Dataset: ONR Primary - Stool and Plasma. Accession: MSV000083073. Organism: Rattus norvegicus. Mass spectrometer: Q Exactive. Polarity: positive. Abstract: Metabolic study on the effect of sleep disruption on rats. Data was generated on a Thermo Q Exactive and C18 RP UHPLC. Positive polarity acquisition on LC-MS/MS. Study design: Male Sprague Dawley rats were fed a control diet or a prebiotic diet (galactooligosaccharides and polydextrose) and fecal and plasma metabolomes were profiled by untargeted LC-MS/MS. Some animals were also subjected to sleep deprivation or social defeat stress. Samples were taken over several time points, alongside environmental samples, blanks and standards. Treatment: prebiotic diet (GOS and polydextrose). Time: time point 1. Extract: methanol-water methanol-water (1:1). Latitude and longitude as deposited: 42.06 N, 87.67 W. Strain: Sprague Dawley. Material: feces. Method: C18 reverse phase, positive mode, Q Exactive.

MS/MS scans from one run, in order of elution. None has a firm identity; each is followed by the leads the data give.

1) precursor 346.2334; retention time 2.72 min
[187.144, 100] "C9H19N2O2+"
[86.097, 63] "C5H12N+"
[84.081, 36] "C5H10N+"
[215.139, 26] "C10H19N2O3+"
[70.066, 22] "C4H8N+"
[74.061, 16] "C3H8NO+"
[101.071, 13] "C4H9N2O+"
[142.122, 11] "C8H16NO+"
[72.081, 9] "C4H10N+"
[233.148, 8]
[116.071, 8] "C5H10NO2+"
[110.072, 7] "C5H8N3+"
[120.081, 6] "C8H10N+"
[84.045, 6] "C4H6NO+"
[143.118, 5] "C7H15N2O+"
[130.086, 5] "C6H12NO2+"
[56.050, 5] "C3H6N+"
[132.102, 5] "C6H14NO2+"
[124.076, 5] "C7H10NO+"
[246.111, 5]
[129.102, 4] "C6H13N2O+"
[188.147, 4]
Best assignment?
Tentatively Thr-Leu-Ile, CCC(C)C(NC(=O)C(CC(C)C)NC(=O)C(N)C(C)O)C(=O)O or a related isomer (C16H31N3O5, [M+H]+). Class: Polypeptides.
Ranked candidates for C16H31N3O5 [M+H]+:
- Thr-Ile-Ile, CCC(C)C(NC(=O)C(NC(=O)C(N)C(C)O)C(C)CC)C(=O)O: 18%
- Thr-Leu-Ile, CCC(C)C(NC(=O)C(CC(C)C)NC(=O)C(N)C(C)O)C(=O)O: 5%
- Thr-Ile-Leu, CCC(C)C(NC(=O)C(N)C(C)O)C(=O)NC(CC(C)C)C(=O)O: 4%
- none of these: 73%

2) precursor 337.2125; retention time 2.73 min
[178.122, 100] "C11H16NO+"
[84.081, 44] "C5H10N+"
[178.086, 35] "C10H12NO2+"
[160.112, 29] "C11H14N+"
[70.066, 27] "C4H8N+"
[86.097, 26] "C5H12N+"
[206.081, 25] "C11H12NO3+"
[225.120, 24]
[337.212, 18] "C18H29N2O4+ precursor"
[255.031, 15]
[134.096, 14] "C9H12N+"
[72.081, 13] "C4H10N+"
[81.034, 12] "C5H5O+"
[130.086, 10] "C6H12NO2+"
[315.053, 10]
[116.071, 9] "C5H10NO2+"
[120.081, 9] "C8H10N+"
[144.139, 7] "C8H18NO+"
[179.117, 7]
[122.096, 7] "C8H12N+"
[56.050, 6] "C3H6N+"
[154.084, 6]
Which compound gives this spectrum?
C18H29N2O4+; most likely C18H28N2O4 as [M+H]+. No structure assigned. A better scan would help confirm this.

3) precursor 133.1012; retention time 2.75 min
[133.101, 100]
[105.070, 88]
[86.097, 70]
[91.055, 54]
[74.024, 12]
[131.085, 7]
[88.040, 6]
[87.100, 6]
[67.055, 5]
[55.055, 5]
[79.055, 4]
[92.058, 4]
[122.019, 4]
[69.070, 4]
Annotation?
Precursor loses C2H4 to 105.070, C3H6 to 91.055. Small ions: 131.085 C10H11+, 105.070 C8H9+, 91.055 C7H7+, 67.055 C5H7+, 55.055 C4H7+. Often a marker: 91.055 (benzyl or tropylium); isomers are possible.

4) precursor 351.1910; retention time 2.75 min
[192.102, 100] "C11H14NO2+"
[84.081, 48] "C5H10N+"
[86.097, 47] "C5H12N+"
[146.096, 44] "C10H12N+"
[70.066, 35] "C4H8N+"
[351.192, 20] "C18H27N2O5+ precursor"
[305.185, 18] "C17H25N2O3+"
[116.071, 16] "C5H10NO2+"
[239.100, 15]
[72.081, 15] "C4H10N+"
[120.081, 14] "C8H10N+"
[130.086, 11] "C6H12NO2+"
[207.066, 9] "C11H11O4+"
[112.112, 8] "C7H14N+"
[110.072, 7]
[136.076, 7] "C8H10NO+"
[85.085, 6]
[204.101, 6] "C12H14NO2+"
[88.040, 6] "C3H6NO2+"
[188.072, 6] "C11H10NO2+"
[56.050, 5] "C3H6N+"
[193.133, 5] "C11H17N2O+"
Identity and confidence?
C18H27N2O5+; most likely C18H26N2O5 as [M+H]+. No structure assigned. Class: Carboxylic acids and derivatives.
Ranked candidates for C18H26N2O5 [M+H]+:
- CC(C)CC(NC(=O)C(C)NC(Cc1ccccc1)C(=O)O)C(=O)O (in silico): 9%
- CCC(C)C(NC(=O)C(C)NC(Cc1ccccc1)C(=O)O)C(=O)O (in silico): 3%
- none of these: 88%

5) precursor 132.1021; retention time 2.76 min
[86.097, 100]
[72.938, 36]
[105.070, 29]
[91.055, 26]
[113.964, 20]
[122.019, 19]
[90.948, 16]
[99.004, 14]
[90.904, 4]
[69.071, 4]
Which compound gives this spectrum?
Composition C6H14NO2+; not identified further. May be an in-source fragment. Some main peaks are unassigned, so the spectrum may be mixed.

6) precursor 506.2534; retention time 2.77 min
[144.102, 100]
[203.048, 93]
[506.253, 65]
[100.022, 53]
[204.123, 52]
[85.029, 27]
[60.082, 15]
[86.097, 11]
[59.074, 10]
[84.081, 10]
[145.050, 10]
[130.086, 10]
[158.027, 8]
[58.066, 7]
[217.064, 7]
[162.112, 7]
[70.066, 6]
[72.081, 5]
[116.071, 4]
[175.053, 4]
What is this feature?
Small ions: 86.097 C5H12N+, 85.029 C4H5O2+, 84.081 C5H10N+, 70.066 C4H8N+, 60.082 C3H10N+, 58.066 C3H8N+. Often a marker: 85.029 (the acylcarnitine marker); isomers are possible.

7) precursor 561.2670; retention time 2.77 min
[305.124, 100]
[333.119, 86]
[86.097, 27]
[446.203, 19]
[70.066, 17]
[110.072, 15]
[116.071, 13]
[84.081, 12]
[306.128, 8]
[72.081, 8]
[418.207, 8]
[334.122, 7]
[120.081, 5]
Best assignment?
Small ions: 120.081 C8H10N+, 116.071 C5H10NO2+, 86.097 C5H12N+, 84.081 C5H10N+, 72.081 C4H10N+, 70.066 C4H8N+. Often a marker: 86.097 (leucine or isoleucine immonium), 70.066 (proline immonium); isomers are possible.

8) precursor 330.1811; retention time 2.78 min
[84.081, 100] "C5H10N+"
[330.181, 28] "C18H24N3O3+ precursor"
[70.066, 26] "C4H8N+"
[86.097, 25] "C5H12N+"
[72.081, 12] "C4H10N+"
[116.071, 7] "C5H10NO2+"
[120.081, 7] "C8H10N+"
[188.071, 6] "C11H10NO2+"
[129.102, 5] "C6H13N2O+"
Which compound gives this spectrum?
Ion formula probably C18H24N3O3+. Another ion of the same compound would help confirm this.

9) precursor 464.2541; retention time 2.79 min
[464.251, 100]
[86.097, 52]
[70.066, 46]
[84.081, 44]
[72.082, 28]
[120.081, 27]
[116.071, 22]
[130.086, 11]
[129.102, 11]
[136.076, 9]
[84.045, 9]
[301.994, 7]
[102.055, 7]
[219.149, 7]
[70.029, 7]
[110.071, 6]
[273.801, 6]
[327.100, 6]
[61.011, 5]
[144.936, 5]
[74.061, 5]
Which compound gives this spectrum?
Ranked ion formulas (unconfirmed): C27H34N3O4+ (score 0.64, explains 83%). Top candidate: [M+H]+ of C27H33N3O4. Assuming C27H34N3O4+: main product ions: 219.149 C13H19N2O+, 136.076 C8H10NO+, 130.086 C6H12NO2+, 129.102 C6H13N2O+, 120.081 C8H10N+, 116.071 C5H10NO2+, 110.071 C5H8N3+, 102.055 C4H8NO2+, 86.097 C5H12N+, 84.081 C5H10N+, 84.045 C4H6NO+, 74.061 C3H8NO+, 72.082 C4H10N+, 70.066 C4H8N+, 70.029 C3H4NO+.

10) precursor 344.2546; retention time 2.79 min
[86.097, 100] "C5H12N+"
[185.165, 57] "C10H21N2O+"
[72.081, 42] "C4H10N+"
[70.066, 27] "C4H8N+"
[84.081, 24] "C5H10N+"
[89.042, 19]
[213.160, 19] "C11H21N2O2+"
[116.071, 8] "C5H10NO2+"
[120.081, 8] "C8H10N+"
[129.103, 6] "C6H13N2O+"
[130.086, 5] "C6H12NO2+"
[186.168, 5]
[245.187, 5] "C12H25N2O3+"
[327.098, 5]
[199.181, 5] "C11H23N2O+"
[87.100, 4]
Annotation?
Tentatively Val-Leu-Ile, CCC(C)C(NC(=O)C(CC(C)C)NC(=O)C(N)C(C)C)C(=O)O or a related isomer (C17H33N3O4, [M+H]+). Class: Polypeptides.
Ranked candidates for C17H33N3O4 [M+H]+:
- Val-Ile-Ile, CCC(C)C(NC(=O)C(NC(=O)C(N)C(C)C)C(C)CC)C(=O)O: 6%
- Val-Ile-Leu, CCC(C)C(NC(=O)C(N)C(C)C)C(=O)NC(CC(C)C)C(=O)O: 4%
- Val-Leu-Ile, CCC(C)C(NC(=O)C(CC(C)C)NC(=O)C(N)C(C)C)C(=O)O: 3%
- none of these: 87%

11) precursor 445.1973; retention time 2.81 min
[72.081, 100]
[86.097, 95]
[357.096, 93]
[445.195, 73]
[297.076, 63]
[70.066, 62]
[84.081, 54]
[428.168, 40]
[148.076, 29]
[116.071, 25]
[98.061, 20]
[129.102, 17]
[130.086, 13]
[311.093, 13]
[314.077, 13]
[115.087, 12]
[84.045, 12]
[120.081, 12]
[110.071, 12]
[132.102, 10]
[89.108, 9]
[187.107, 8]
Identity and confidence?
Ranked ion formulas (unconfirmed): C23H29N2O7+ (score 0.63, explains 88%). Assuming C23H29N2O7+: peaks explained: 357.096 C19H17O7+, 311.093 C18H15O5+, 297.076 C17H13O5+, 187.107 C8H15N2O3+, 148.076 C9H10NO+, 132.102 C6H14NO2+, 130.086 C6H12NO2+, 129.102 C6H13N2O+, 120.081 C8H10N+, 116.071 C5H10NO2+, 115.087 C5H11N2O+, 98.061 C5H8NO+, 89.108 C4H13N2+, 86.097 C5H12N+, 84.081 C5H10N+, 84.045 C4H6NO+, 72.081 C4H10N+, 70.066 C4H8N+.

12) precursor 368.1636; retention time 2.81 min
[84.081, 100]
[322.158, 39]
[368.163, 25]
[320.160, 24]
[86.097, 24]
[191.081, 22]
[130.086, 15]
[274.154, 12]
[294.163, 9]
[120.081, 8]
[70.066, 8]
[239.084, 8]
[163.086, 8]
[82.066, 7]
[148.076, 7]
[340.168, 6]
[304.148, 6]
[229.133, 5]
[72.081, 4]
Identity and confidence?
Precursor loses CH2O2 to 322.158, CH4S to 320.160. Ranked ion formulas (unconfirmed): C17H26N3O4S+ (score 0.85, explains 88%). Top candidate: [M+H]+ of C17H25N3O4S. Assuming C17H26N3O4S+: assigned ions: 340.168 C16H26N3O3S+, 322.158 C16H24N3O2S+, 320.160 C16H22N3O4+, 304.148 C16H22N3OS+, 294.163 C15H24N3OS+, 239.084 C11H15N2O2S+, 229.133 C14H17N2O+, 191.081 C10H11N2O2+, 163.086 C9H11N2O+, 148.076 C9H10NO+, 130.086 C6H12NO2+, 120.081 C8H10N+, 86.097 C5H12N+, 84.081 C5H10N+, 82.066 C5H8N+, 72.081 C4H10N+, 70.066 C4H8N+.

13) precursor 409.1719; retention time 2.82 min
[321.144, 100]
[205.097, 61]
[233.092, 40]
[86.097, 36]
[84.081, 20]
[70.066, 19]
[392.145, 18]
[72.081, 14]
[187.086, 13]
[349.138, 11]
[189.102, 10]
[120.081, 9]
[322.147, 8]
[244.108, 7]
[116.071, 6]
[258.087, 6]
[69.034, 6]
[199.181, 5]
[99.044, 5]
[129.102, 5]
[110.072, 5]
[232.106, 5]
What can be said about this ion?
Ranked ion formulas (unconfirmed): C18H25N4O7+ (score 0.68, explains 96%). Top candidate: [M+H]+ of C18H24N4O7. Assuming C18H25N4O7+: main product ions: 392.145 C18H22N3O7+, 349.138 C17H21N2O6+, 321.144 C16H21N2O5+, 258.087 C13H12N3O3+, 244.108 C13H14N3O2+, 233.092 C12H13N2O3+, 205.097 C11H13N2O2+, 189.102 C11H13N2O+, 187.086 C11H11N2O+, 129.102 C6H13N2O+, 120.081 C8H10N+, 116.071 C5H10NO2+, 110.072 C5H8N3+, 99.044 C5H7O2+, 86.097 C5H12N+, 84.081 C5H10N+, 72.081 C4H10N+, 70.066 C4H8N+, 69.034 C4H5O+.

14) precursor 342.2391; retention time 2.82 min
[70.066, 100] "C4H8N+"
[229.154, 86] "C11H21N2O3+"
[86.097, 37] "C5H12N+"
[84.081, 20] "C5H10N+"
[183.149, 16] "C10H19N2O+"
[116.071, 11] "C5H10NO2+"
[211.144, 10] "C11H19N2O2+"
[72.081, 9] "C4H10N+"
[342.236, 8] "C17H32N3O4+ precursor"
[110.072, 7] "C5H8N3+"
[255.065, 7]
[120.081, 7] "C8H10N+"
[130.087, 5] "C6H12NO2+"
[129.102, 5] "C6H13N2O+"
What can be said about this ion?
C17H32N3O4+; most likely C17H31N3O4 as [M+H]+. No structure assigned. Class: Carboxylic acids and derivatives.
Ranked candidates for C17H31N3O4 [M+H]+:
- diprotin A, CCC(C)C(N)C(=O)N1CCCC1C(=O)NC(C(=O)O)C(C)CC: 13%
- Ile-Leu-Pro, CCC(C)C(N)C(=O)NC(CC(C)C)C(=O)N1CCCC1C(=O)O: 5%
- Ile-Ile-Pro, CCC(C)C(N)C(=O)NC(C(=O)N1CCCC1C(=O)O)C(C)CC: 4%
- none of these: 78%

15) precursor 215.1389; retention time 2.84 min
[86.097, 100] "C5H12N+"
[187.144, 96] "C9H19N2O2+"
[74.061, 57] "C3H8NO+"
[101.071, 54] "C4H9N2O+"
[70.066, 46] "C4H8N+"
[142.123, 26] "C8H16NO+"
[143.118, 17] "C7H15N2O+"
[84.081, 16] "C5H10N+"
[169.076, 14]
[56.050, 13] "C3H6N+"
[84.045, 12] "C4H6NO+"
[72.081, 9] "C4H10N+"
[124.112, 7] "C8H14N+"
[58.066, 7] "C3H8N+"
[69.071, 6] "C5H9+"
[215.138, 5] "C10H19N2O3+ precursor"
[116.071, 5] "C5H10NO2+"
[119.082, 5] "C4H11N2O2+"
[122.096, 4] "C8H12N+"
[143.151, 4]
[71.078, 4]
What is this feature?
C10H19N2O3+; most likely C10H18N2O3 as [M+H]+. No structure assigned.
Ranked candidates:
- Thr-Ile, CCC(C)C(NC(=O)C(N)C(C)O)C(=O)O as [M+H-H2O]+: 13%
- CC(C)CC1NC(=O)C(C(C)O)NC1=O as [M+H]+: 9%
- 3-butan-2-yl-6-(1-hydroxyethyl)piperazine-2,5-dione, CCC(C)C1NC(=O)C(C(C)O)NC1=O as [M+H]+ (in silico): 7%
- none of these: 71%

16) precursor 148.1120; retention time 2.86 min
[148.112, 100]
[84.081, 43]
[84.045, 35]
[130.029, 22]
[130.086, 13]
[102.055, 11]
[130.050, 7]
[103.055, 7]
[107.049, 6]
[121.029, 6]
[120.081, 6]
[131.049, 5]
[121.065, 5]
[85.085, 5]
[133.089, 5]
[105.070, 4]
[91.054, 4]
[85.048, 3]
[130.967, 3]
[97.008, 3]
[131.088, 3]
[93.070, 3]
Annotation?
Ion formula probably C10H14N+. This spectrum alone may not be enough to confirm it.

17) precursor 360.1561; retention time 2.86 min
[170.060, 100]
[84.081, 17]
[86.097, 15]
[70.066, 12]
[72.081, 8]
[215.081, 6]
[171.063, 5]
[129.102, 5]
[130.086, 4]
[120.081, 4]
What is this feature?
Small ions: 86.097 C5H12N+, 84.081 C5H10N+, 72.081 C4H10N+, 70.066 C4H8N+. Often a marker: 84.081 (lysine or pipecolate immonium); isomers are possible.

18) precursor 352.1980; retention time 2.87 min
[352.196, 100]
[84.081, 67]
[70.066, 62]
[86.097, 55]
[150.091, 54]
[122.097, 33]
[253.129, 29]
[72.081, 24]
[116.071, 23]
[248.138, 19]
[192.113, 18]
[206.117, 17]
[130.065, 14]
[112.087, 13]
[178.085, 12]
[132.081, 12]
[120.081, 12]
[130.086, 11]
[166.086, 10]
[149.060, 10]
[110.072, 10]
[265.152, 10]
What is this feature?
Small ions: 132.081 C9H10N+, 130.086 C6H12NO2+, 130.065 C9H8N+, 122.097 C8H12N+, 120.081 C8H10N+, 116.071 C5H10NO2+, 112.087 C5H10N3+, 86.097 C5H12N+, 84.081 C5H10N+, 72.081 C4H10N+, 70.066 C4H8N+. Often a marker: 130.065 (indole methylene), 120.081 (phenylalanine immonium), 86.097 (leucine or isoleucine immonium); isomers are possible. Ranked ion formulas (unconfirmed): C16H26N5O4+ (score 0.20, explains 95%).

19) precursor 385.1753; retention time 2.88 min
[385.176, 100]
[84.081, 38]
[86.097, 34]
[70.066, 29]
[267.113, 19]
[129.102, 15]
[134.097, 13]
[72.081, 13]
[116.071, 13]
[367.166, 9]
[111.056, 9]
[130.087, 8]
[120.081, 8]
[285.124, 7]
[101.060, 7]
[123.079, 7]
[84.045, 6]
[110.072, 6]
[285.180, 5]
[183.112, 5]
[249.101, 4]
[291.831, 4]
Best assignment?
Precursor loses H2O to 367.166. Small ions: 134.097 C9H12N+, 130.087 C6H12NO2+, 120.081 C8H10N+, 116.071 C5H10NO2+, 111.056 C5H7N2O+, 101.060 C5H9O2+, 86.097 C5H12N+, 84.081 C5H10N+, 84.045 C4H6NO+, 72.081 C4H10N+, 70.066 C4H8N+. Often a marker: 120.081 (phenylalanine immonium), 86.097 (leucine or isoleucine immonium), 84.081 (lysine or pipecolate immonium); isomers are possible.

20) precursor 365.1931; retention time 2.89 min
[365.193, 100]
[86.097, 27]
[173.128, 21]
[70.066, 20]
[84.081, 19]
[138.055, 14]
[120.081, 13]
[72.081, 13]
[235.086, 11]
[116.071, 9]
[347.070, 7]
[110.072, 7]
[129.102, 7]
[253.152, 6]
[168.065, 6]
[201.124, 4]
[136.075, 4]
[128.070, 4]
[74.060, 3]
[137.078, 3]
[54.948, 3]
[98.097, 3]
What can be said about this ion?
Small ions: 120.081 C8H10N+, 116.071 C5H10NO2+, 98.097 C6H12N+, 86.097 C5H12N+, 84.081 C5H10N+, 74.060 C3H8NO+, 72.081 C4H10N+, 70.066 C4H8N+. Often a marker: 120.081 (phenylalanine immonium), 86.097 (leucine or isoleucine immonium), 84.081 (lysine or pipecolate immonium); isomers are possible.

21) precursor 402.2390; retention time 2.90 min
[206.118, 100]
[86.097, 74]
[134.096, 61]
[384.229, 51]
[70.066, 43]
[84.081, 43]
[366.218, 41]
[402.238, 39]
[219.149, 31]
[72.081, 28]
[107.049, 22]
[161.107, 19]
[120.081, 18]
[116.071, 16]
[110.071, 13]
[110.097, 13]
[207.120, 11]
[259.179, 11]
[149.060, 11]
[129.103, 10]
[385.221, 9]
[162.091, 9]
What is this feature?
Precursor loses H2O to 384.229, 2 H2O to 366.218. Ranked ion formulas (unconfirmed): C22H32N3O4+ (score 0.54, explains 94%). Top candidate: [M+H]+ of C22H31N3O4. Assuming C22H32N3O4+: fragments: 384.229 C22H30N3O3+, 366.218 C22H28N3O2+, 219.149 C13H19N2O+, 206.118 C12H16NO2+, 162.091 C10H12NO+, 161.107 C10H13N2+, 149.060 C9H9O2+, 134.096 C9H12N+, 129.103 C6H13N2O+, 120.081 C8H10N+, 116.071 C5H10NO2+, 110.097 C7H12N+, 110.071 C5H8N3+, 107.049 C7H7O+, 86.097 C5H12N+, 84.081 C5H10N+, 72.081 C4H10N+, 70.066 C4H8N+.

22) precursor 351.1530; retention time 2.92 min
[238.068, 100] "C9H13NNaO5+"
[351.151, 66] "C15H24N2NaO6+ precursor"
[86.097, 25] "C5H12N+"
[84.081, 16] "C5H10N+"
[194.042, 11] "C7H9NNaO4+"
[70.066, 10] "C4H8N+"
[157.133, 10] "C8H17N2O+"
[72.081, 7] "C4H10N+"
[120.081, 7] "C8H10N+"
[116.070, 5] "C5H10NO2+"
[192.138, 4] "C12H18NO+"
Best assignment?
C15H24N2NaO6+; most likely C15H24N2O6 as [M+Na]+. No structure assigned. Class: Carboxylic acids and derivatives. Another ion of the same compound would help confirm this.
